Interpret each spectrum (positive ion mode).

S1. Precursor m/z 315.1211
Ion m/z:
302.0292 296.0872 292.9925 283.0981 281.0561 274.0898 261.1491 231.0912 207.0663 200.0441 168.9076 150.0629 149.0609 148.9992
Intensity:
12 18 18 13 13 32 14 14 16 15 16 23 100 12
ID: Tentative composition C18H19O5+. A better scan would help confirm this. Some main peaks are unassigned, so the spectrum may be mixed. Elutes at 113 s.

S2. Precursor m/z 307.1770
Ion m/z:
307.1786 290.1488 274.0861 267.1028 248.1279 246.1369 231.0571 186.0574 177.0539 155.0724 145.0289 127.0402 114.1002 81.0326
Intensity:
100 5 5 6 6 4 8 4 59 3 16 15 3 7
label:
[precursor] [C15H20N3O3+ loss of NH3] - - [C14H18NO3+ loss of CH5N3] - - - [C10H9O3+ loss of C5H14N4] - [C9H5O2+ loss of C6H18N4O] [C6H7O3+ loss of C9H16N4] - [C5H5O+]
ID: Tentatively Feruloyl agmatine, COc1cc(C=CC(=O)NCCCCNC(=N)N)ccc1O (C15H22N4O3, [M+H]+). Elutes at 105 s.
Ranked candidates for C15H22N4O3 [M+H]+: Feruloyl agmatine, COc1cc(C=CC(=O)NCCCCNC(=N)N)ccc1O, p=0.52; COc1cc(C=CC(=O)NC(N)=NCCCCN)ccc1O, p=0.06; something else, p=0.42

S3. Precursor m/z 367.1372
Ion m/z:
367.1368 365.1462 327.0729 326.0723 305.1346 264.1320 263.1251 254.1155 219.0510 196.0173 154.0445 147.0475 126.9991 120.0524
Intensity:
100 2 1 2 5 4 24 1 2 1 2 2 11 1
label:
[precursor] - - - [C15H22NaO5+ loss of CH2O3] - - - [C8H11O7+ loss of C8H13NaO] - - - [C3H4NaO4+] -
ID: Tentative composition C16H24NaO8+. A better scan would help confirm this. Elutes at 109 s.

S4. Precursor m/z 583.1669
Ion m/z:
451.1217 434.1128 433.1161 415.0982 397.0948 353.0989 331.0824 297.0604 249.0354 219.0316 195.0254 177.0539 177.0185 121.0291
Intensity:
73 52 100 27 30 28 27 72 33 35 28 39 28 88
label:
[C21H23O11+ loss of C5H8O4] - - [C21H19O9+ loss of C5H12O6] [C14H21O13+ loss of C12H10O2] [C20H17O6+] [C17H15O7+] [C13H13O8+] - - - [C10H9O3+] [C9H5O4+] [C7H5O2+]
ID: Tentative composition C26H31O15+. Elutes at 106 s.

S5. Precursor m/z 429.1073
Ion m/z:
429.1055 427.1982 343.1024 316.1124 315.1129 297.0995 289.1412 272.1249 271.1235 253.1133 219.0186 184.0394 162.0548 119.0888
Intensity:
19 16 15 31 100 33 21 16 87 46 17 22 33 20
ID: Ranked ion formulas (unconfirmed): C16H21N4O8S+ (score 0.08, explains 96%). Elutes at 111 s.

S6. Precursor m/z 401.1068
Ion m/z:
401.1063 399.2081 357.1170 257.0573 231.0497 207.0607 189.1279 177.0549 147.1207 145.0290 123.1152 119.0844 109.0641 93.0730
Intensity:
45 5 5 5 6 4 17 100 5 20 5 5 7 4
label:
[precursor] - [C16H21O9+ loss of CO2] - [C9H11O7+ loss of C8H10O4] - [C13H17O+] [C10H9O3+] - [C9H5O2+] [C9H15+] [C9H11+] [C7H9O+] -
ID: C17H21O11+; most likely C17H20O11 as [M+H]+. No structure assigned. A better scan would help confirm this. Elutes at 107 s.

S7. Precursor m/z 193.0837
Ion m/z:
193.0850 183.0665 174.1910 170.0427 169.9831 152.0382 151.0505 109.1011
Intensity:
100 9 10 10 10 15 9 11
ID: Composition C9H14NaO3+; not identified further. Another ion of the same compound would help confirm this. Elutes at 115 s.

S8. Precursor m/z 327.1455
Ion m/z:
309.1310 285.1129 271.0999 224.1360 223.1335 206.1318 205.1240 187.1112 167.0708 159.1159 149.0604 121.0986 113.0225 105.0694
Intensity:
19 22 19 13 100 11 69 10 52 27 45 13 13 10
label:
[C16H21O6+ loss of H2O] - - - [C13H19O3+ loss of C3H4O4] - [C13H17O2+ loss of C3H6O5] [C13H15O+ loss of C3H8O6] [C9H11O3+ loss of C7H12O4] [C12H15+ loss of C4H8O7] [C9H9O2+ loss of C7H14O5] - [C5H5O3+] [C8H9+]
ID: Tentative composition C16H23O7+. Elutes at 110 s.

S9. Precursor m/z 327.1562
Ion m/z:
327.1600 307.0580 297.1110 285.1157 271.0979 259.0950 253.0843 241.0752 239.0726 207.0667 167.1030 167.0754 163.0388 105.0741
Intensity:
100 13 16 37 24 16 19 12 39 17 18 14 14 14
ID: Tentative composition C20H23O4+. A better scan would help confirm this. Elutes at 112 s.

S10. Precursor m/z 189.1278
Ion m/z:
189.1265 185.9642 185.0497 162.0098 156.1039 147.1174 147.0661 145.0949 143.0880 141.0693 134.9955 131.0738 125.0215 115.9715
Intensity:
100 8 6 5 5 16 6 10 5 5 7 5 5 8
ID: Composition C13H17O+; not identified further. A better scan would help confirm this. Elutes at 107 s.

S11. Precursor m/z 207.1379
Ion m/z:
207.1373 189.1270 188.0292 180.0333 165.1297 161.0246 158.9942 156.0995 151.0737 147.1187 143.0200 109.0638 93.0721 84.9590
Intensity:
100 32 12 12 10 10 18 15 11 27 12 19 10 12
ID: Composition C13H19O2+; not identified further. Elutes at 107 s.

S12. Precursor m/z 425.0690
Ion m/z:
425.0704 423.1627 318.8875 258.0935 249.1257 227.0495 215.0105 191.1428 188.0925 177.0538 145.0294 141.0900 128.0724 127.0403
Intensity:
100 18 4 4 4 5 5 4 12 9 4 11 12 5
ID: Tentative composition C16H18NaO12+. Another ion of the same compound would help confirm this. Elutes at 94 s.

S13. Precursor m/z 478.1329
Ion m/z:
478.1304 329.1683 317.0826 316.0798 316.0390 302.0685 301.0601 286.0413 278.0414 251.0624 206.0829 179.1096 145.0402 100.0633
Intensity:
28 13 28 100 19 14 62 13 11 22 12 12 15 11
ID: Neutral losses: C6H10O5 to 316.0798. Elutes at 105 s.

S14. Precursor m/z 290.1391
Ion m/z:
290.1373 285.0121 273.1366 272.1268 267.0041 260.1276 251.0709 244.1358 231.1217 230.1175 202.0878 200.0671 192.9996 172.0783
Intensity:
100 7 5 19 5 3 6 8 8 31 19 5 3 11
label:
[precursor] - - [C16H18NO3+ loss of H2O] - [C15H18NO3+ loss of CH2O] - - - [C14H16NO2+ loss of C2H4O2] [C12H12NO2+ loss of C4H8O2] - - -
ID: C16H20NO4+; most likely C16H19NO4 as [M+H]+. No structure assigned. A better scan would help confirm this. Elutes at 94 s.

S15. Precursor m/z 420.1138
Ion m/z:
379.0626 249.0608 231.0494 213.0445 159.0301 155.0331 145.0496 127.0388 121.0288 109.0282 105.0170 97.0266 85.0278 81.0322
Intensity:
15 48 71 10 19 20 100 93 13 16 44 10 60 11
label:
- [C9H13O8+ loss of C7H9NO4] [C9H11O7+ loss of C7H11NO5] - [C6H7O5+] [C7H7O4+] [C6H9O4+] [C6H7O3+] [C7H5O2+] [C6H5O2+] [C3H5O4+] - [C4H5O2+] [C5H5O+]
ID: C16H22NO12+; most likely C16H18O12 as [M+NH4]+. No structure assigned. Elutes at 93 s.
Ranked candidates for C16H18O12 [M+NH4]+: O=C(O)CC(=O)OCC1OC(Oc2ccc(C(=O)O)cc2O)C(O)C(O)C1O (in silico), p=0.06; O=C(O)CC(=O)OCC1OC(Oc2ccc(O)cc2C(=O)O)C(O)C(O)C1O (in silico), p=0.05; something else, p=0.89

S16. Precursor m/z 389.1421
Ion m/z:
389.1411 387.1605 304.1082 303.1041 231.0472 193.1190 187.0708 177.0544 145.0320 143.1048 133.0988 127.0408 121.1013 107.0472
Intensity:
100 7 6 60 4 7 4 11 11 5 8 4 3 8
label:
[precursor] - - [C11H20NaO8+ loss of C4H6O2] [C7H12NaO7+ loss of C8H14O3] [C10H18NaO2+ loss of C5H8O8] - [C10H9O3+] - - - - [C9H13+] [C5H8NaO+]
ID: C15H26NaO10+; most likely C15H26O10 as [M+Na]+. No structure assigned. A better scan would help confirm this. Elutes at 102 s.

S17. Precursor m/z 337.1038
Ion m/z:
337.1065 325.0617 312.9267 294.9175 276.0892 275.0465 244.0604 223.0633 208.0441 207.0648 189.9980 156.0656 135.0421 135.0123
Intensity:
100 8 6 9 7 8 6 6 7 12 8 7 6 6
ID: Tentative composition C18H18NaO5+. A better scan would help confirm this. Elutes at 116 s.

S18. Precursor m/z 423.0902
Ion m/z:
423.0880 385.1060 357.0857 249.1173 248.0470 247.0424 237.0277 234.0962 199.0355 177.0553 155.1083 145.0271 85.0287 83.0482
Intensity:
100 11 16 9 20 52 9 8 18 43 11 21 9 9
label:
[precursor] - - - - - - - [C10H8NaO3+] [C10H9O3+] - - [C4H5O2+] [C5H7O+]
ID: C17H20NaO11+; most likely C17H20O11 as [M+Na]+. No structure assigned. Elutes at 103 s.
Ranked candidates for C17H20O11 [M+Na]+: COc1cc(C=CC(=O)OC(C(=O)O)C(O)C(OC)C(O)C(=O)O)ccc1O, p=0.32; something else, p=0.68

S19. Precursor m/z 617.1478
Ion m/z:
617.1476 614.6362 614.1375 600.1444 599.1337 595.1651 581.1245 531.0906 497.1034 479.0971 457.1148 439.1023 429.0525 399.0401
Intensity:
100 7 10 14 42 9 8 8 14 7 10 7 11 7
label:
[precursor] - - - [C27H28NaO14+ loss of H2O] - - - - - - - - -
ID: [M+Na]+ of C27H30O15; a weak lead is Vicenin 2, O=c1cc(-c2ccc(O)cc2)oc2c(C3OC(CO)C(O)C(O)C3O)c(O)c(C3OC(CO)C(O)C(O)C3O)c(O)c12 or something close to it. Elutes at 109 s.
Ranked candidates for C27H30O15 [M+Na]+: Vicenin 2, O=c1cc(-c2ccc(O)cc2)oc2c(C3OC(CO)C(O)C(O)C3O)c(O)c(C3OC(CO)C(O)C(O)C3O)c(O)c12, p=0.34; O=c1c(-c2ccc(O)cc2)coc2c(C3OC(CO)C(O)C(O)C3O)c(O)c(C3OC(CO)C(O)C(O)C3O)c(O)c12, p=0.07; something else, p=0.59

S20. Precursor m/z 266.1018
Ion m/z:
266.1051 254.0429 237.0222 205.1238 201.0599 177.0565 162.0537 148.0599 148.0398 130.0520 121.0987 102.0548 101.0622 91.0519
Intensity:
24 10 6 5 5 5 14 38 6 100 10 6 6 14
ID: C13H16NO5+; most likely C13H15NO5 as [M+H]+. No structure assigned. Some main peaks are unassigned, so the spectrum may be mixed. Elutes at 113 s.

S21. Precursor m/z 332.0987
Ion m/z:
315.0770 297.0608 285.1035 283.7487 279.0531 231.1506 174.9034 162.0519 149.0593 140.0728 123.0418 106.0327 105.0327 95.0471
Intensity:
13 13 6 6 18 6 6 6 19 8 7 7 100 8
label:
- [C13H13O8+ loss of H2O + NH3] - - - - - - [C9H9O2+ loss of C4H9NO7] - - - [C7H5O+] -
ID: C13H18NO9+; most likely C13H14O9 as [M+NH4]+. No structure assigned. A better scan would help confirm this. Elutes at 95 s.
Ranked candidates for C13H14O9 [M+NH4]+: 2-benzoyloxy-3,4,5-trihydroxyhexanedioic acid, O=C(OC(C(=O)O)C(O)C(O)C(O)C(=O)O)c1ccccc1, p=0.45; O=C(OC(C(O)C(=O)O)C(O)C(O)C(=O)O)c1ccccc1 (in silico), p=0.04; something else, p=0.51

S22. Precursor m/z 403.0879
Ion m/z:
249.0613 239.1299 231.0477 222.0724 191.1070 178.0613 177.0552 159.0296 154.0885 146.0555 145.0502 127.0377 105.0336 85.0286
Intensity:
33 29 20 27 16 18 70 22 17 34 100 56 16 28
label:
[C9H13O8+ loss of C7H6O4] - [C9H11O7+ loss of C7H8O5] - [C12H15O2+] - [C10H9O3+] [C6H7O5+] - - [C6H9O4+] [C6H7O3+] [C7H5O+] [C4H5O2+]
ID: C16H19O12+; most likely C16H18O12 as [M+H]+. No structure assigned. A better scan would help confirm this. Elutes at 94 s.

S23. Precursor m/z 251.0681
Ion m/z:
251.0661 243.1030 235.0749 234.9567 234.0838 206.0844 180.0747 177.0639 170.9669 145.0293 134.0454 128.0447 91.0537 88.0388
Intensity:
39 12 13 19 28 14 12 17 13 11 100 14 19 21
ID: Composition C14H12NaO3+; not identified further. Another ion of the same compound would help confirm this. Some main peaks are unassigned, so the spectrum may be mixed. Elutes at 103 s.

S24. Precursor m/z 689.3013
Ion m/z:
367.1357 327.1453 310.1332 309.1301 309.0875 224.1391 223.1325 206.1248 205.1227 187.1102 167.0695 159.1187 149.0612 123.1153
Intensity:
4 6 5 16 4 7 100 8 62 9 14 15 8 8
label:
- [C16H23O7+] - [C16H21O6+] - - [C13H19O3+] - [C13H17O2+] [C13H15O+] [C9H11O3+] - - [C9H15+]
ID: Tentative composition C32H49O16+. Elutes at 110 s.

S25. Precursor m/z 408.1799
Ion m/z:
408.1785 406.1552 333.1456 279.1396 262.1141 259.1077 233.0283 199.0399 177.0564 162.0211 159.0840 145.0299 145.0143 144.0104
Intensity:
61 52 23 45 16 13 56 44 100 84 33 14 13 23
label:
[precursor] - [C14H25N2O5S+ loss of C2H5NO2] - - [C14H15N2O3+ loss of C2H15NO4S] - - - [C5H8NO3S+] [C8H15OS+] - [C5H5O5+] [C5H6NO2S+]
ID: [M+H]+ of C16H29N3O7S; a weak lead is CCCC(CCO)SCC(NC(=O)CCC(N)C(=O)O)C(=O)NCC(=O)O or something close to it. Likely class: Carboxylic acids and derivatives. A better scan would help confirm this. Elutes at 100 s.
Ranked candidates for C16H29N3O7S [M+H]+: CCCC(CCO)SCC(NC(=O)CCC(N)C(=O)O)C(=O)NCC(=O)O, p=0.20; something else, p=0.80

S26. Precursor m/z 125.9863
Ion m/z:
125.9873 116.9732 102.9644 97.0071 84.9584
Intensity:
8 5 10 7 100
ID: Reads as calcium adduct ion (CaC3H4NO2+). A better scan would help confirm this. Elutes at 102 s.

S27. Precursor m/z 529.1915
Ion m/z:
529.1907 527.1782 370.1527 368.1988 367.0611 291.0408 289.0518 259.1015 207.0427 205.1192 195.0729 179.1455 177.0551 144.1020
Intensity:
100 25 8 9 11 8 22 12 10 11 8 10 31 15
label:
[precursor] - - - [C14H16NaO10+ loss of C8H18O3] - - [C8H19O9+] - [C11H18NaO2+] - - [C10H9O3+] -
ID: Tentative composition C22H34NaO13+. Another ion of the same compound would help confirm this. Elutes at 97 s.

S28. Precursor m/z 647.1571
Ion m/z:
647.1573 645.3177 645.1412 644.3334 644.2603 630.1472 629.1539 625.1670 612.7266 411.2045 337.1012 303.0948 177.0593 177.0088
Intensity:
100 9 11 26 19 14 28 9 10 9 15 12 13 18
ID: Tentative composition C28H32NaO16+. Elutes at 115 s.

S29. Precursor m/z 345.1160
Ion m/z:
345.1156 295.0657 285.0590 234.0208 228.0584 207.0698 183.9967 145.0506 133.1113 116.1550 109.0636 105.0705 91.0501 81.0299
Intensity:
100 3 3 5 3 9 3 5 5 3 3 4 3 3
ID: Low-mass fragments fit 105.0705 C8H9+. Elutes at 103 s.

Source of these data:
Sample origin: Citrus sinensis
Acquired on: maXis 4G
Preparation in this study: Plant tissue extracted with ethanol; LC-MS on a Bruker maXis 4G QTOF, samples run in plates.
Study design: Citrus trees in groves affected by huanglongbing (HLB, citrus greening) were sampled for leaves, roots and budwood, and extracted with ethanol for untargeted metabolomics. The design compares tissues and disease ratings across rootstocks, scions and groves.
Run details: material: Leaf; strain: Parson Brown; health: Sick; genotype: rootstock: Sour Orange; hlb disease rating: 4.5
Title: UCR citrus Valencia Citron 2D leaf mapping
